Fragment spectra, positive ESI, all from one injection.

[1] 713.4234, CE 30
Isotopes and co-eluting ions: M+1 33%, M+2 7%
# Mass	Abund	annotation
81.0703	5	C6H9+
84.0811	17	C5H10N+
123.1172	27	C9H15+
151.8617	3
159.0663	9	C7H11O4+
166.1602	9	C11H20N+
202.1083	4	C9H16NO4+
216.1237	100	C10H18NO4+
217.1277	4
242.1396	7	C12H20NO4+
285.1811	15	C14H25N2O4+
298.2028	35	C16H28NO4+
299.2074	4
324.2199	3
362.9646	3
499.3042	13	C25H43N2O8+
Result: Ion formula probably C36H61N2O12+. It comes off at 4.0 min.

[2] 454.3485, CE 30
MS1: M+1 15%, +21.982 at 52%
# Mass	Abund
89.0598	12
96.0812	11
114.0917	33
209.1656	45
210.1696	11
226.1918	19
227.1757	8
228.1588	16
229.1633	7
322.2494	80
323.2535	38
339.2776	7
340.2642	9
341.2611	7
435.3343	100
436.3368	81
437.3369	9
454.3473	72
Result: Tentatively O=C1CCCCCNC(=O)CCCCCNC(=O)CCCCCNC(=O)CCCCCN1 (C24H44N4O4, [M+H]+). What was isolated is the M+1 isotope of that ion. It comes off at 4.0 min.

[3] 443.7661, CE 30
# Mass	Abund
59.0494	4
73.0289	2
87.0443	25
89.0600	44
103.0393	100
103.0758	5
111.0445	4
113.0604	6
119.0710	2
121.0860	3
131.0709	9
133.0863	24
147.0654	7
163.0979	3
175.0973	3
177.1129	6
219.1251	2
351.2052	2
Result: Small ions: 147.0654 C6H11O4+, 133.0863 C6H13O3+, 131.0709 C6H11O3+, 113.0604 C6H9O2+, 103.0393 C4H7O3+, 89.0600 C4H9O2+, 87.0443 C4H7O2+. The spectrum may be mixed. It comes off at 4.0 min.

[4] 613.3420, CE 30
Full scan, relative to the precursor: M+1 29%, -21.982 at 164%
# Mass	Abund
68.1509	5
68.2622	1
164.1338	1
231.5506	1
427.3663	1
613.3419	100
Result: Composition C26H54NaO14+; not identified further. This ion alone may not settle the call. It comes off at 4.0 min.

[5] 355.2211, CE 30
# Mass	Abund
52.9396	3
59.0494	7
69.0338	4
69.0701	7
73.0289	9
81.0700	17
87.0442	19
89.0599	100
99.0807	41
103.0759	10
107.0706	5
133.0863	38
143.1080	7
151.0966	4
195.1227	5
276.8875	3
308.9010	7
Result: Small ions: 133.0863 C6H13O3+, 103.0759 C5H11O2+, 99.0807 C6H11O+, 89.0599 C4H9O2+, 87.0442 C4H7O2+, 81.0700 C6H9+, 73.0289 C3H5O2+, 69.0701 C5H9+, 59.0494 C3H7O+. The spectrum may be mixed. It comes off at 4.0 min.

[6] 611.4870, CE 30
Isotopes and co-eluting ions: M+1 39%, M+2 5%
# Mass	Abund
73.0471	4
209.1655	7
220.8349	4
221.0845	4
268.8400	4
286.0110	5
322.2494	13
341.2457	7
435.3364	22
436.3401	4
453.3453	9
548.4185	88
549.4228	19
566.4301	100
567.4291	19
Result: Losses from the precursor: C2H7N to 566.4301. It comes off at 4.0 min.

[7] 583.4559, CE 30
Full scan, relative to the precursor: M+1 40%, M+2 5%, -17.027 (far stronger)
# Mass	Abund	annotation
89.0600	100
123.1168	71	C9H15+
166.8582	69
Result: Ion formula probably C30H59N6O5+. This ion alone may not settle the call. It comes off at 4.0 min.

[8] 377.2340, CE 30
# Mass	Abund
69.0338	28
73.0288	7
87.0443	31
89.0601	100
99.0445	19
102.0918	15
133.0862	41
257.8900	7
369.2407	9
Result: Small ions: 133.0862 C6H13O3+, 102.0918 C5H12NO+, 99.0445 C5H7O2+, 89.0601 C4H9O2+, 87.0443 C4H7O2+, 73.0288 C3H5O2+, 69.0338 C4H5O+. The spectrum may be mixed. It comes off at 4.0 min.

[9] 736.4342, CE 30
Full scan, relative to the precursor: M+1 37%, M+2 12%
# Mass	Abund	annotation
83.0493	10	C5H7O+
87.0443	40	C4H7O2+
89.0600	100	C4H9O2+
99.0444	20	C5H7O2+
111.0444	16	C6H7O2+
125.0604	6	C7H9O2+
131.0704	7	C6H11O3+
133.0862	59	C6H13O3+
155.0715	16	C8H11O3+
177.1132	7	C8H17O4+
253.1877	5
429.1598	6
475.6627	6
670.3776	6
Result: Ion C32H66NO17+, likely [M+NH4]+ of C32H62O17; structure open. It comes off at 4.0 min.
Structure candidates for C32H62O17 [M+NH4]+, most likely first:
  12% OCCOCCOCCOCCOCCOCCOCCOC1COC2C(OCCOCCOCCOCCOCCOCCO)COC12 (in silico)
  88% other

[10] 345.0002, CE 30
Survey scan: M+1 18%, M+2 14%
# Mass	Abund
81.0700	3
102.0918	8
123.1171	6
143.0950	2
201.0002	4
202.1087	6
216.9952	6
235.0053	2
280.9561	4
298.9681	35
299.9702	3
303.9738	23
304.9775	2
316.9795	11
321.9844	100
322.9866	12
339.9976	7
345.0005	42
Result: Reads as inorganic or metal-containing ion. It comes off at 4.1 min.

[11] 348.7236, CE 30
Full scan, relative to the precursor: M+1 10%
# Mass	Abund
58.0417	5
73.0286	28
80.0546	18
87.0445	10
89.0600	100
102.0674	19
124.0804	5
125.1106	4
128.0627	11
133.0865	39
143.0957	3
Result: Reads as multiply charged ion. This ion alone may not settle the call. It comes off at 4.1 min.

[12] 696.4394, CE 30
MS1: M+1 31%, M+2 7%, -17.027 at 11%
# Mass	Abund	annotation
87.0443	16	C4H7O2+
89.0600	100	C4H9O2+
90.0636	2
131.0702	3
133.0864	46	C6H13O3+
134.0901	2
177.1129	7	C8H17O4+
464.6651	2
Result: [M+NH4]+ of C30H62O16, probably HO-PEG15-OH, OCCOCCOCCOCCOCCOCCOCCOCCOCCOCCOCCOCCOCCOCCOCCO. Likely class: Organooxygen compounds. It comes off at 4.1 min.
Structure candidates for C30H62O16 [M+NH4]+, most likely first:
  89% HO-PEG15-OH, OCCOCCOCCOCCOCCOCCOCCOCCOCCOCCOCCOCCOCCOCCOCCO
  11% other

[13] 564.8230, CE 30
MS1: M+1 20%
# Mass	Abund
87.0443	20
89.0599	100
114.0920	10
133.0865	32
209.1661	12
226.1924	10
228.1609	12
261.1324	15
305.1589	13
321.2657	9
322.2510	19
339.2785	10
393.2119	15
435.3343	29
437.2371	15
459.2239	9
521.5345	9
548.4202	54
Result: Reads as multiply charged ion. This ion alone may not settle the call. It comes off at 4.1 min.

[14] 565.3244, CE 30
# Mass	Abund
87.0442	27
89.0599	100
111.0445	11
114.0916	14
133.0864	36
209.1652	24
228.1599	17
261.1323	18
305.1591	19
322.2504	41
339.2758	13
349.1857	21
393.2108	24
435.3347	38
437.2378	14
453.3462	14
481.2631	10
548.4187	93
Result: Small ions: 133.0864 C6H13O3+, 114.0916 C6H12NO+, 111.0445 C6H7O2+, 89.0599 C4H9O2+, 87.0442 C4H7O2+. The spectrum may be mixed. It comes off at 4.1 min.

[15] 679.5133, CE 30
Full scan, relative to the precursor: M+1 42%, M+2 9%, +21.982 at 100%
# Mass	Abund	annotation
114.0917	16	C6H12NO+
209.1655	23	C12H21N2O+
226.1922	5	C12H24N3O+
228.1601	11	C12H22NO3+
322.2499	31	C18H32N3O2+
339.2767	7	C18H35N4O2+
341.2444	12	C18H33N2O4+
435.3344	25	C24H43N4O3+
436.3333	5
452.3611	8	C24H46N5O3+
454.3299	7	C24H44N3O5+
548.4190	31	C30H54N5O4+ (C6H13NO2 lost)
549.4209	7
565.4460	5	C30H57N6O4+ (C6H10O2 lost)
566.4301	13	C30H56N5O5+ (C6H11NO lost)
661.5031	71	C36H65N6O5+ (H2O lost)
662.5061	19
679.5134	100	C36H67N6O6+ precursor
Result: Ion formula probably C36H67N6O6+. It comes off at 4.1 min.

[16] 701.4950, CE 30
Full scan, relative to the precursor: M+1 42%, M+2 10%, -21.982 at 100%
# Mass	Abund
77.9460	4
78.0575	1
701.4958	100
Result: Ion formula probably C36H66N6NaO6+. This ion alone may not settle the call. It comes off at 4.1 min.

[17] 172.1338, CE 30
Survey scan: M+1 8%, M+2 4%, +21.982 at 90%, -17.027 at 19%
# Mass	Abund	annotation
46.0654	22	C2H8N+ (C7H10O2 lost)
59.0497	5	C3H7O+ (C6H11NO lost)
67.0545	60	C5H7+ (C4H11NO2 lost)
72.0447	15	C3H6NO+ (C6H12O lost)
83.0856	13	C6H11+ (C3H7NO2 lost)
89.0714	26
89.9401	11
90.9038	5
95.0860	6	C7H11+ (C2H7NO2 lost)
109.1016	100	C8H13+ (CH5NO2 lost)
110.1053	8
119.0859	6	C9H11+ (2 H2O + NH3 lost)
130.9671	29
131.9302	23
148.9777	27
149.9408	17
150.1412	6
155.1061	24
Result: Composition C9H18NO2+; not identified further. A better scan would help confirm this. It comes off at 4.1 min.
Structure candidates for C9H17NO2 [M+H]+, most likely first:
  12% gabapentin, NCC1(CC(=O)O)CCCCC1
  88% other

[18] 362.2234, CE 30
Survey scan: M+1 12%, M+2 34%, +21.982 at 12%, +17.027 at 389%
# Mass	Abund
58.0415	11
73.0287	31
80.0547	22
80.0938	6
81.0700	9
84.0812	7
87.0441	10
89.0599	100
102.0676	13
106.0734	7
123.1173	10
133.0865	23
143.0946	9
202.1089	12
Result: Small ions: 133.0865 C6H13O3+, 123.1173 C9H15+, 89.0599 C4H9O2+, 87.0441 C4H7O2+, 84.0812 C5H10N+, 81.0700 C6H9+, 73.0287 C3H5O2+. It comes off at 4.1 min.

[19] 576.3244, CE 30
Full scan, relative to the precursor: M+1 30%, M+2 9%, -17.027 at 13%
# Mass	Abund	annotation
73.0288	3
87.0443	35	C4H7O2+
89.0599	52	C4H9O2+
90.0632	2
103.0393	100	C4H7O3+
103.0758	5	C5H11O2+
104.0427	2
111.0445	2
113.0603	9	C6H9O2+
117.0913	3
121.0865	3
131.0704	7	C6H11O3+
133.0863	26	C6H13O3+
134.0900	2
147.0659	6	C6H11O4+
163.0963	3
175.0977	3
177.1132	5	C8H17O4+
Result: Ion C24H50NO14+, likely [M+NH4]+ of C24H46O14; structure open. It comes off at 4.1 min.
Structure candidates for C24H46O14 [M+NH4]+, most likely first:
  27% COC(=O)CCOCCOCCOCCOCCOCCOCCOCCOCCOCCOCC(=O)O
  14% O=CCOCCOCCOCCOCCOCCOCCOCCOCCOCCOCCOCC(=O)O
  14% CC(=O)OCCOCCOCCOCCOCCOCCOCCOCCOCCOCCOCC(=O)O
  4% COC(=O)COCCOCCOCCOCCOCCOCCOCCOCCOCCOCC(=O)OC
  41% other

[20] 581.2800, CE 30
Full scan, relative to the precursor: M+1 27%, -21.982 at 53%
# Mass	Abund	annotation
146.1534	1
220.2520	1
361.9179	1
504.8329	2
523.2740	14	C22H44NaO12+ (C2H2O2 lost)
534.6935	1
581.2800	100	C24H46NaO14+ precursor
Result: Ion C24H46NaO14+, likely [M+Na]+ of C24H46O14; structure open. This ion alone may not settle the call. It comes off at 4.1 min.

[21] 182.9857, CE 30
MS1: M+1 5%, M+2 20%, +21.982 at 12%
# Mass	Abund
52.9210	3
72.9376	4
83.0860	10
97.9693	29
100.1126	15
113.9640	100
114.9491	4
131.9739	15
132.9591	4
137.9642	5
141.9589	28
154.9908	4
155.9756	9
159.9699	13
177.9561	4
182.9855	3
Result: Reads as inorganic or metal-containing ion. It comes off at 4.1 min.

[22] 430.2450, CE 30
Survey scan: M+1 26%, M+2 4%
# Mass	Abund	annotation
57.0700	1
58.0652	3
81.0701	6	C6H9+
84.0812	4	C5H10N+ tetrahydropyridinium (piperidine type)
89.0599	2
102.0916	7	C5H12NO+
115.0394	7	C5H7O3+
123.1172	28	C9H15+
124.1202	2
133.0501	1
159.0659	17	C7H11O4+
176.0923	4	C7H14NO4+
202.1082	5	C9H16NO4+
216.1237	100	C10H18NO4+
217.1273	9
242.1399	4	C12H20NO4+ (C9H16O4 lost)
312.7154	1
430.2416	4	C21H36NO8+ precursor
Result: [M+H]+ of C21H35NO8, probably COC(=O)CCC(=O)OCCN1C(C)(C)CC(OC(=O)CCC(=O)OC)CC1(C)C. Likely class: Carboxylic acids and derivatives. It comes off at 4.1 min.
Structure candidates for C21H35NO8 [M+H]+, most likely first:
  78% COC(=O)CCC(=O)OCCN1C(C)(C)CC(OC(=O)CCC(=O)OC)CC1(C)C
  22% other

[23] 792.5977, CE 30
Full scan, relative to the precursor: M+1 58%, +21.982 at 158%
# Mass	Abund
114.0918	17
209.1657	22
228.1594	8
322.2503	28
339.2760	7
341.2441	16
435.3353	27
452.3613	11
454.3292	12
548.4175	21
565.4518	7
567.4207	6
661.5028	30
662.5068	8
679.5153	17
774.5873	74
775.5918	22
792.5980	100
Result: Losses from the precursor: H2O to 774.5873. Small ions: 114.0918 C6H12NO+. It comes off at 4.2 min.

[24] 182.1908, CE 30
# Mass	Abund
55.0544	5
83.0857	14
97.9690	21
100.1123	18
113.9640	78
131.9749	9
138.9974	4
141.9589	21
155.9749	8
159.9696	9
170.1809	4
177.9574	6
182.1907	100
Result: Composition C12H24N+; not identified further. The spectrum may be mixed. It comes off at 4.2 min.

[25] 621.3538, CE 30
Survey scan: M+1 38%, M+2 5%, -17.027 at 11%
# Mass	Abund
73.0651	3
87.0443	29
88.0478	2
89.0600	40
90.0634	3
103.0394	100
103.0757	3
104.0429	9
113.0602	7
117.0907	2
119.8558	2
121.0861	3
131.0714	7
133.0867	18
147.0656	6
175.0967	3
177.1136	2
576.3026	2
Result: Small ions: 147.0656 C6H11O4+, 133.0867 C6H13O3+, 113.0602 C6H9O2+, 103.0394 C4H7O3+, 89.0600 C4H9O2+, 87.0443 C4H7O2+. It comes off at 4.2 min.

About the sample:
Mass spectrometer: Thermo Orbitrap Exploris 120
Group: thermophile
Method: positive ion mode
Material: sterilized milk culture
Treatment: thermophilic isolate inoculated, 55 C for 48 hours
Strain: isolate FR1
This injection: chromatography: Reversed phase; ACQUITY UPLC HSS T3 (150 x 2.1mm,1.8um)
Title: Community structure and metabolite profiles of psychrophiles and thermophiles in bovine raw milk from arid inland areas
